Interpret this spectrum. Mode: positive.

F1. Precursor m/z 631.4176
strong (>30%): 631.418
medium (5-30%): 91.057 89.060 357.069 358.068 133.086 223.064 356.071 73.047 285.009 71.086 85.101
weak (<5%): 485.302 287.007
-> Low-mass fragments fit 89.060 C4H9O2+, 85.101 C6H13+, 71.086 C5H11+. Retention time: 519 s.

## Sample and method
Source: Homo sapiens
Instrument: Q Exactive
Study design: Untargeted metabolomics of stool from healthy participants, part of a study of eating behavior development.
Sample metadata: extract: ethanol-water (9:1); material: stool; method: C18 RP-UHPLC, Q Exactive, positive mode; clinical group: healthy
Title: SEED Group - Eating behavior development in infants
